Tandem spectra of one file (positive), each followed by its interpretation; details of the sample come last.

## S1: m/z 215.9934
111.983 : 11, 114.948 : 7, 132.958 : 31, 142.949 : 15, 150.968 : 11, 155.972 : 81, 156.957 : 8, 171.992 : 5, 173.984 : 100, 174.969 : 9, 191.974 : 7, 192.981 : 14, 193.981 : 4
Reads as inorganic or metal-containing ion. Estimated probability 0.80. Eluted at 116 s.

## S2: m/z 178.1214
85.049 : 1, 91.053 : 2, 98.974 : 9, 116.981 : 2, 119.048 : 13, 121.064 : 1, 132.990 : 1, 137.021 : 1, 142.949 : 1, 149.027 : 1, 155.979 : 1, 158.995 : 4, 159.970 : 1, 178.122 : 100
Composition C11H16NO+; not identified further. A better scan would help confirm this. Eluted at 18 s.

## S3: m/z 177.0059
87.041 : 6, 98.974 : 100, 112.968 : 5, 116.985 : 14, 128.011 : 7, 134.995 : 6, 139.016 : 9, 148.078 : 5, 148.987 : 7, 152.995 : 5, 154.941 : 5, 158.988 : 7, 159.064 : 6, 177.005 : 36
Formula candidates: C5H6ClN2O3+ (score 0.17, explains 42%). Mass differences fit C2H4O2 to 116.985. Eluted at 25 s.

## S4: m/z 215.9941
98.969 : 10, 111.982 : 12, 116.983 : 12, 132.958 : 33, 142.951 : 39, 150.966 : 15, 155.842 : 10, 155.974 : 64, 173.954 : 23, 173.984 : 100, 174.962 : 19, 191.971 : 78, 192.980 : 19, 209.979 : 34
Main product ions: 173.984 C3H5NNaO4S+, 132.958 C3HO4S+. Best ion formula, uncertain: C5H7NNaO5S+. Eluted at 184 s.

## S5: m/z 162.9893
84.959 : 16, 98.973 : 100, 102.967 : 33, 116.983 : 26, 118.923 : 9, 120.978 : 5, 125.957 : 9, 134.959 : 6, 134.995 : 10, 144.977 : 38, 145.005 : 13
Reads as inorganic or metal-containing ion. Estimated probability 0.80. Eluted at 59 s.

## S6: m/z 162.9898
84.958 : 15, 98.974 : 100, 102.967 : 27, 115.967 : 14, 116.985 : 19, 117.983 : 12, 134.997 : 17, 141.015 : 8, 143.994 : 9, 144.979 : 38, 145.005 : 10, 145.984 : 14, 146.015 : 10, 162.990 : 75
Reads as inorganic or metal-containing ion. Estimated probability 0.80. Eluted at 163 s.

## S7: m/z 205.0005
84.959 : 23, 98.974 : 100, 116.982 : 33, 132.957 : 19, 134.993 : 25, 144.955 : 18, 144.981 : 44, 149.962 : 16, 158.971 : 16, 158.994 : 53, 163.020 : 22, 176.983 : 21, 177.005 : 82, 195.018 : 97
Fragment formulas: 177.005 C5H6ClN2O3+, 98.974 C3ClN2+. Best ion formula, uncertain: C6H6ClN2O4+. Eluted at 101 s.

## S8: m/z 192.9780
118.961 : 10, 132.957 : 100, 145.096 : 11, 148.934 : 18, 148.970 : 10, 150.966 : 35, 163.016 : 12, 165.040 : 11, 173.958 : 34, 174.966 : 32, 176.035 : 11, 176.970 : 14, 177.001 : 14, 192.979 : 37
Formula candidates: C3H6NaO6S+ (score 0.21, explains 42%). Mass differences fit H2O to 174.966, C2H2O to 150.966, C2H4O2 to 132.957. Eluted at 30 s.

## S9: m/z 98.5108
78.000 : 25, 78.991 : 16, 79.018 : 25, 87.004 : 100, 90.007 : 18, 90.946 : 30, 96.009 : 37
Not annotated. Eluted at 255 s.

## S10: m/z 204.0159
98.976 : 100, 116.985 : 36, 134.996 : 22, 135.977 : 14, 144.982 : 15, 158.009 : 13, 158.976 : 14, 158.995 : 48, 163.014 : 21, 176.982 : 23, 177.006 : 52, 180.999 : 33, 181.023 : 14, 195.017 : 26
Mass differences fit CH3NO to 158.995, CH2O2 to 158.009. Eluted at 117 s.

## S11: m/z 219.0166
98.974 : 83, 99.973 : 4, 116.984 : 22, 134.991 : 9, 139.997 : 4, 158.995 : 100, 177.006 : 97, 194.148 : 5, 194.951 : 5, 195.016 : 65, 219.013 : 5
Reads as metal adduct ion. Estimated probability 0.79. Eluted at 106 s.

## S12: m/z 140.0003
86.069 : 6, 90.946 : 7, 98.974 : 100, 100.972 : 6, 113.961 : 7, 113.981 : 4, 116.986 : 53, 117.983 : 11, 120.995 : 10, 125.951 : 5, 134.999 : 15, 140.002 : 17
Reads as inorganic or metal-containing ion. Estimated probability 0.80. Eluted at 193 s.

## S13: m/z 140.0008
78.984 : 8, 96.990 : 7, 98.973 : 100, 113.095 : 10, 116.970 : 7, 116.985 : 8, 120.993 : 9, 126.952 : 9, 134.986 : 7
Reads as inorganic or metal-containing ion. Estimated probability 0.80. Eluted at 257 s.

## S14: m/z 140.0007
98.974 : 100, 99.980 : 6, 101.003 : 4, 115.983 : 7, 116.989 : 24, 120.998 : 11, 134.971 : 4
Reads as inorganic or metal-containing ion. Estimated probability 0.80. Eluted at 157 s.

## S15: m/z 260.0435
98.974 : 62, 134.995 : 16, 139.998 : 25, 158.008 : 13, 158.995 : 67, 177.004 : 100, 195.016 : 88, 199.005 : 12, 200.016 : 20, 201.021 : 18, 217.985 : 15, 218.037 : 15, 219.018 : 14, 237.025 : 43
Likely calcium adduct ion: CaC8H14NO6+. Estimated probability 0.95. Eluted at 76 s.

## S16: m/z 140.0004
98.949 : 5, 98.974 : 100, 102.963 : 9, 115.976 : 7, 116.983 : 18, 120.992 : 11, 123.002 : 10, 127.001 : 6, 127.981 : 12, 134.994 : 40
Reads as inorganic or metal-containing ion. Estimated probability 0.80. Eluted at 93 s.

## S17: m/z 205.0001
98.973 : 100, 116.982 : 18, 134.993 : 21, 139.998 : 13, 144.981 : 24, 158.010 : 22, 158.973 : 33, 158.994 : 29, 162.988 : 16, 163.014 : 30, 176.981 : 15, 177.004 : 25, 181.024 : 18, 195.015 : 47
Reads as metal adduct ion. Estimated probability 0.67. Eluted at 70 s.

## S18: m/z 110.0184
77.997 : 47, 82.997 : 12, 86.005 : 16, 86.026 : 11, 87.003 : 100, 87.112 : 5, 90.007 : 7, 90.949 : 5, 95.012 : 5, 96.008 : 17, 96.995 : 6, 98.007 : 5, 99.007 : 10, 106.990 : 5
Likely magnesium adduct ion: MgC2H7O2Na+. A better scan would help confirm this. Estimated probability 0.80. Eluted at 251 s.

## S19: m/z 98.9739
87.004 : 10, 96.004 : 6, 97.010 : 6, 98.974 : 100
Best ion formula, uncertain: H3O4S+. May be an in-source fragment. Eluted at 189 s.

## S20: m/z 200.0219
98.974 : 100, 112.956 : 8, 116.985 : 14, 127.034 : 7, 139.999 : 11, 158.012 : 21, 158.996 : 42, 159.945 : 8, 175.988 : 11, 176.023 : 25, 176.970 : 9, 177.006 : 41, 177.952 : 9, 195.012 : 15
Likely calcium adduct ion: CaC6H10NO4+. Estimated probability 0.97. Eluted at 210 s.

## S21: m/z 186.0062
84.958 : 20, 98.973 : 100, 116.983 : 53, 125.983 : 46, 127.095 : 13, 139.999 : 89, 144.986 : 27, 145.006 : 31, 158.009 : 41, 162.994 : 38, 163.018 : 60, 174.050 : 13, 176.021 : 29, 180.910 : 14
Likely calcium adduct ion: CaC6H7N2ONa+. A better scan would help confirm this. Estimated probability 0.89. Eluted at 34 s.

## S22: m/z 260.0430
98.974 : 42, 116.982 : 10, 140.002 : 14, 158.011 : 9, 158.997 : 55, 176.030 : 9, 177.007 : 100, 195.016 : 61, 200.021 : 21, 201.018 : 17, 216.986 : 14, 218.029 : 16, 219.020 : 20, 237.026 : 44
Likely calcium adduct ion: CaC8H14NO6+. Estimated probability 0.95. Eluted at 36 s.

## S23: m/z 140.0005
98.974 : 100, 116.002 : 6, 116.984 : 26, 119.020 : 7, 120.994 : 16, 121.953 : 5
Reads as inorganic or metal-containing ion. Estimated probability 0.80. Eluted at 59 s.

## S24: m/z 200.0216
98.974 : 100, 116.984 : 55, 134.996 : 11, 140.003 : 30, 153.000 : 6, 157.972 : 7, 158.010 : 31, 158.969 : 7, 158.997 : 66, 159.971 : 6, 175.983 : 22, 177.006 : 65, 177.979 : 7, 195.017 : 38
Likely calcium adduct ion: CaC6H10NO4+. Estimated probability 0.97. Eluted at 19 s.

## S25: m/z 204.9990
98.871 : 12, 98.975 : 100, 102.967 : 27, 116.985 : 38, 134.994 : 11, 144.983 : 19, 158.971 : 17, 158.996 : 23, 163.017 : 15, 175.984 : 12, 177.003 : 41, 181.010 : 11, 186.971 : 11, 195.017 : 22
Reads as inorganic or metal-containing ion. A better scan would help confirm this. Estimated probability 0.70. Eluted at 38 s.

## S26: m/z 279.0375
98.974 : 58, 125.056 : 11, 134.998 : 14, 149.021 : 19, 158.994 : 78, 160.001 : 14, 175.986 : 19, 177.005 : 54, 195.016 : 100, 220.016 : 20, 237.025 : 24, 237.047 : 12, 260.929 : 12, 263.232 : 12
Formula candidates: C8H12N2O7P+ (score 0.24, explains 65%). Mass differences fit C6H12O6 to 98.974. Eluted at 139 s.

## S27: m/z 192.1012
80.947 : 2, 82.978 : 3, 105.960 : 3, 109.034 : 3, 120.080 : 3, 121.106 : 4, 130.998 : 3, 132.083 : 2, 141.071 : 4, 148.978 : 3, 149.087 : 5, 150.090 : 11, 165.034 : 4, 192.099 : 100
Mass differences fit C2H2O to 150.090. Eluted at 238 s.

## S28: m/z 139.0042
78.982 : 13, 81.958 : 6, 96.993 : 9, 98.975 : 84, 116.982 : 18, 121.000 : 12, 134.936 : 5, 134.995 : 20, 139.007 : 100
Reads as inorganic or metal-containing ion. A better scan would help confirm this. Estimated probability 0.67. Eluted at 17 s.

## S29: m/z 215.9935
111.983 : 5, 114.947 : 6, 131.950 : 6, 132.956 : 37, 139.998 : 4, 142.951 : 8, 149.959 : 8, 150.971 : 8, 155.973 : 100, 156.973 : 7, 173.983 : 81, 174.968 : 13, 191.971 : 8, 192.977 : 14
Reads as inorganic or metal-containing ion. Estimated probability 0.80. Eluted at 19 s.

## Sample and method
Instrument: maXis
Run type: blank
Data set: CalTech murine model autism study
